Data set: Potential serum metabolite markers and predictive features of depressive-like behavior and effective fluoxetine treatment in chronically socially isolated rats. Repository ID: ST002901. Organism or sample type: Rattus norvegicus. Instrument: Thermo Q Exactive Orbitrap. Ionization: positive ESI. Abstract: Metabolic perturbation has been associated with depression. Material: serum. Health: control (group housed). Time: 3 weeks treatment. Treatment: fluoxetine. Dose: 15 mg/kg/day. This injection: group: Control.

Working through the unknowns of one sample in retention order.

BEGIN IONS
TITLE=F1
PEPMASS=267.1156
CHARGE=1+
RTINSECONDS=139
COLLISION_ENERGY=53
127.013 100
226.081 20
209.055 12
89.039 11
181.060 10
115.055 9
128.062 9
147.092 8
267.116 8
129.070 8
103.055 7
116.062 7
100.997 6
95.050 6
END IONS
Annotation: Formula: undetermined. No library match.

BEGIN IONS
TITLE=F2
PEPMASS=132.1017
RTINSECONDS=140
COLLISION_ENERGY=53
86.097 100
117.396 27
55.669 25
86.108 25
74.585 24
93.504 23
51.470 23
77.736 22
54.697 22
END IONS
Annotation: Composition C6H14NO2+; not identified further. A better scan would help confirm this. Some main peaks are unassigned, so the spectrum may be mixed.

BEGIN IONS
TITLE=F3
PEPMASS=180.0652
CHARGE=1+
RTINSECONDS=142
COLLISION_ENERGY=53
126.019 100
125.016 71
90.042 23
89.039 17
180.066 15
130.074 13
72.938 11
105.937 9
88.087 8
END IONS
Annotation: Composition C11H12Cl+; not identified further. What was isolated is the M+1 isotope of that ion.

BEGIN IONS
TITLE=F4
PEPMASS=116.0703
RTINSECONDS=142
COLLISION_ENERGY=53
70.065 100 C4H8N+ (CH2O2 lost)
71.013 57 C3H3O2+ (C2H7N lost)
88.040 52 C3H6NO2+ (C2H4 lost)
116.071 17 precursor
71.009 12
74.981 9
73.015 8
END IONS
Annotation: Likely formula C5H9NO2 ([M+H]+, ion C5H10NO2+). Estimated probability 0.84.
Possible structures for C5H9NO2 [M+H]+ (probability): Proline, O=C(O)C1CCCN1 (39%) | something else (61%)

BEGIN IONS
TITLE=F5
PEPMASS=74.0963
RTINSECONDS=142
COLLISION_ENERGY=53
74.097 100 precursor
58.065 9 C3H8N+ (CH4 lost)
59.073 8
57.070 7 C4H9+ (NH3 lost)
52.556 6
50.401 5
END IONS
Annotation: Composition C4H12N+; not identified further. Estimated probability 1.00.
Possible structures (probability): Tetramethylammonium, C[N+](C)(C)C as [M]+ (30%) | N,N-Dimethylethylamine, CCN(C)C as [M+H]+ (9%) | something else (61%)

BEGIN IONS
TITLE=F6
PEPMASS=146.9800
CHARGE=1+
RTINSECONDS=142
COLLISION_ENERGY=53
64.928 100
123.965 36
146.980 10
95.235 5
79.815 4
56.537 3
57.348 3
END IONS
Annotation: Likely inorganic or metal-containing ion. Estimated probability 0.80.

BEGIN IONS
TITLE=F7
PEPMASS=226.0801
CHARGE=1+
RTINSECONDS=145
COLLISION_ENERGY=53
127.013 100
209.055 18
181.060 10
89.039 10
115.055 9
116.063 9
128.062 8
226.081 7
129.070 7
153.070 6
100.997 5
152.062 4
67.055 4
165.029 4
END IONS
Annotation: Composition C12H15ClNO+; not identified further. What was isolated is the M+2 isotope of that ion.

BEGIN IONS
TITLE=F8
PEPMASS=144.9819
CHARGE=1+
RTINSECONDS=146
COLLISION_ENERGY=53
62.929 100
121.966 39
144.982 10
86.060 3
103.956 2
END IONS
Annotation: Likely inorganic or metal-containing ion. Estimated probability 0.80.

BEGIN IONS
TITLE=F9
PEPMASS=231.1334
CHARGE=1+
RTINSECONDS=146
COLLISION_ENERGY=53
84.081 100 C5H10N+
126.092 22 C7H12NO+
65.039 9 C5H5+
110.060 9 C6H8NO+
56.050 7 C3H6N+
109.052 5
80.050 5 C5H6N+
190.018 4
92.050 4
213.125 3
END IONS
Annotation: Likely N,N'-Diacetyl-lysine, CC(=O)NCCCCC(NC(C)=O)C(=O)O (C10H18N2O4, [M+H]+). Estimated probability 0.75.
Possible structures for C10H18N2O4 [M+H]+ (probability): N,N'-Diacetyl-lysine, CC(=O)NCCCCC(NC(C)=O)C(=O)O (75%) | something else (25%)

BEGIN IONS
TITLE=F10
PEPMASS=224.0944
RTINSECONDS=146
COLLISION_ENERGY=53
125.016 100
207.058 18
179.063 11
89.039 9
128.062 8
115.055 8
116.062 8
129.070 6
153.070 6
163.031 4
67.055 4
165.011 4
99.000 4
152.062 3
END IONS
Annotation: Formula: undetermined. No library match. The spectrum may be mixed.

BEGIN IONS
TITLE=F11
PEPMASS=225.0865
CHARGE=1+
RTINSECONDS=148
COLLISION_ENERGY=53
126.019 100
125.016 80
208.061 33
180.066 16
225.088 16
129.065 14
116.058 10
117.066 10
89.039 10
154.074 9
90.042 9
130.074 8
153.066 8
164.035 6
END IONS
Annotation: Composition C12H15ClNO+; not identified further. What was isolated is the M+1 isotope of that ion.

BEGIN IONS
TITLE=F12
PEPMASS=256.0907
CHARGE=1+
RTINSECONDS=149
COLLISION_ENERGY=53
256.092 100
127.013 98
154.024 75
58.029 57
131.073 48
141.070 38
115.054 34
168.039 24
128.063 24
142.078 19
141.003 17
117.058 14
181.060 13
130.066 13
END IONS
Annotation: Likely formula C13H16ClNO2 ([M+H]+, ion C13H17ClNO2+). What was isolated is the M+2 isotope of that ion. Estimated probability 0.71.

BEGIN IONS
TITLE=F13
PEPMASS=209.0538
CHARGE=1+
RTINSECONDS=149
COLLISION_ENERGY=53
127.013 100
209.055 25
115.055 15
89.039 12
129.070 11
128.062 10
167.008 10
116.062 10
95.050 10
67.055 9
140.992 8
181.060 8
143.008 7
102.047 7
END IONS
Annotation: Composition C12H12ClO+; not identified further. What was isolated is the M+2 isotope of that ion.

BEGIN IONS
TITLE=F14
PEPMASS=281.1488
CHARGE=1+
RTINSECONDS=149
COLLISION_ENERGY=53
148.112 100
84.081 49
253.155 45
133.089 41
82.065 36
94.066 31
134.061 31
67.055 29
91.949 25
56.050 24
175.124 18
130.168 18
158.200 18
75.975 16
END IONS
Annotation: Losses from the precursor: CO to 253.155. Tentative formulas, best first: C14H21N2O4+ (score 0.87, explains 74%). If right, neutral C14H20N2O4, [M+H]+. Under C14H21N2O4+: fragment formulas: 253.155 C13H21N2O3+, 175.124 C11H15N2+, 148.112 C10H14N+, 134.061 C8H8NO+, 94.066 C6H8N+, 84.081 C5H10N+, 82.065 C5H8N+, 67.055 C5H7+, 56.050 C3H6N+. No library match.

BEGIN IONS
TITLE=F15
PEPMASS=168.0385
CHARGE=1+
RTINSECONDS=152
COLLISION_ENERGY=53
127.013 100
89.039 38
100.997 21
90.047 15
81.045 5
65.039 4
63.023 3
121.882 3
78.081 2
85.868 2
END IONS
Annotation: Composition C9H9ClN+; not identified further. What was isolated is the M+2 isotope of that ion.

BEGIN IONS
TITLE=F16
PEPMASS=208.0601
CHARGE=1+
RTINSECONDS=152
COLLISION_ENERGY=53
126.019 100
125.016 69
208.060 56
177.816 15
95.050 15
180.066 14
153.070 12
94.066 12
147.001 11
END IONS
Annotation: Composition C12H12ClO+; not identified further. What was isolated is the M+1 isotope of that ion.

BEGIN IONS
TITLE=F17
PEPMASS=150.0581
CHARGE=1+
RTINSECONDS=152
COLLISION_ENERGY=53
86.060 100 C4H8NO+ (CH4OS lost)
55.992 12
78.728 12
60.852 12
70.366 12
72.395 11
83.554 10
70.566 10
END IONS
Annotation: Likely formula C5H11NO2S ([M+H]+, ion C5H12NO2S+). A better scan would help confirm this. Estimated probability 0.92.

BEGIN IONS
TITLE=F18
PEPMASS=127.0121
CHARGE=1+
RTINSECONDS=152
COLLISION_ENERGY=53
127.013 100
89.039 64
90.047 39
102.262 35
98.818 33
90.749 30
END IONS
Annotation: Composition C7H6Cl+; not identified further. What was isolated is the M+2 isotope of that ion. Estimated probability 0.93.

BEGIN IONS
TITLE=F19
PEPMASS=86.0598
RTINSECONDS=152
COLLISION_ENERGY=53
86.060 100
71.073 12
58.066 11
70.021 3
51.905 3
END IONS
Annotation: Tentative composition C4H8NO+.

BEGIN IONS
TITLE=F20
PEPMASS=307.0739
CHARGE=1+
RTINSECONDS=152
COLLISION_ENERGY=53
148.022 100 C8H6NS+
178.033 49 C9H8NOS+
160.022 36 C9H6NS+
116.050 36 C8H6N+
121.011 28 C7H5S+
219.060 24 C11H11N2OS+ (C3H4O3 lost)
146.061 20 C9H8NO+
89.039 20 C7H5+
88.039 19 C3H6NO2+
307.074 17 precursor
202.033 17 C11H8NOS+
194.027 16 C9H8NO2S+
196.230 13
117.135 12
END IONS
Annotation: Tentative composition C14H15N2O4S+. A better scan would help confirm this. Estimated probability 0.69.

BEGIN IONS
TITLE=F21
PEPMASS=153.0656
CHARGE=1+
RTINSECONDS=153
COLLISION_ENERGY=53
92.050 100 C6H6N+ (CH3NO2 lost)
108.045 37 C6H6NO+ (CH3NO lost)
80.050 33 C5H6N+ (C2H3NO2 lost)
153.069 29
91.950 19
53.039 19 C4H5+
110.921 18
98.975 17
END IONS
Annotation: Likely N1-Methyl-4-pyridone-3-carboxamide, Cn1ccc(=O)c(C(N)=O)c1 (C7H8N2O2, [M+H]+). Estimated probability 0.72.
Possible structures for C7H8N2O2 [M+H]+ (probability): N1-Methyl-4-pyridone-3-carboxamide, Cn1ccc(=O)c(C(N)=O)c1 (72%) | N1-Methyl-2-pyridone-5-carboxamide, Cn1cc(C(N)=O)ccc1=O (19%) | something else (9%)

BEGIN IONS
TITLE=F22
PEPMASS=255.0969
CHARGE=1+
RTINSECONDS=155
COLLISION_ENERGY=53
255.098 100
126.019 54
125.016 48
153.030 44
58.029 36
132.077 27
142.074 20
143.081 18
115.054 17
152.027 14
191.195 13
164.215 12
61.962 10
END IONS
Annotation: Composition C13H17ClNO2+; not identified further. What was isolated is the M+1 isotope of that ion.

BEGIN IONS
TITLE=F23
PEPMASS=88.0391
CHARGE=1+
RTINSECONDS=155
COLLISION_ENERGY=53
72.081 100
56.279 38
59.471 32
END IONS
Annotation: Tentative composition C3H6NO2+. Possibly formed in the source. Some main peaks are unassigned, so the spectrum may be mixed.

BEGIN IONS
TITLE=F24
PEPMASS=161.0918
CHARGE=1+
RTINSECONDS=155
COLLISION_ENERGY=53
100.076 100 C5H10NO+ (CH3NO2 lost)
56.050 46 C3H6N+
78.031 28
55.009 28
END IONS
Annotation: Likely formula C6H12N2O3 ([M+H]+, ion C6H13N2O3+). Estimated probability 0.84.
Possible structures for C6H12N2O3 [M+H]+ (probability): CC(=O)CN(CCCO)N=O (in silico) (6%) | 5-(carbamoylamino)pentanoic acid, NC(=O)NCCCCC(=O)O (4%) | something else (90%)

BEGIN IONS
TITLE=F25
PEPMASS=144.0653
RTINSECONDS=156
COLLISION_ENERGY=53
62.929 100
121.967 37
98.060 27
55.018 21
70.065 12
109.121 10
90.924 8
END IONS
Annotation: Tentative composition C6H10NO3+. Some main peaks are unassigned, so the spectrum may be mixed.

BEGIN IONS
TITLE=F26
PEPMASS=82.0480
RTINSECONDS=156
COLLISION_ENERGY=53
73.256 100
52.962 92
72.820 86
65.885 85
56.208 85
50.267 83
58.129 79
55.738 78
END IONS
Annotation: Composition C4H5N2+; not identified further. What was isolated is the M+1 isotope of that ion.

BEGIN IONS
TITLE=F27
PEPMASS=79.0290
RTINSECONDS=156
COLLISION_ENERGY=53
52.019 100 C3H2N+ (HCN lost)
70.632 20
51.876 18
52.021 16
END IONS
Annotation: Likely formula C4H2N2 ([M+H]+, ion C4H3N2+). Estimated probability 0.76.

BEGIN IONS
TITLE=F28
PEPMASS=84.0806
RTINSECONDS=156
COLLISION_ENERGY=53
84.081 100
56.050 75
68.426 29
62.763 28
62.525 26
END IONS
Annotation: Composition C5H10N+; not identified further. A better scan would help confirm this. The spectrum may be mixed.

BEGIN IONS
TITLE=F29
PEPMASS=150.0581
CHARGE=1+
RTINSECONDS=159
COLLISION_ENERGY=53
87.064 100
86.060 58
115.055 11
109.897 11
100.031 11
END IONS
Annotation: Likely formula C5H11NO2S ([M+H]+, ion C5H12NO2S+). Some main peaks are unassigned, so the spectrum may be mixed.
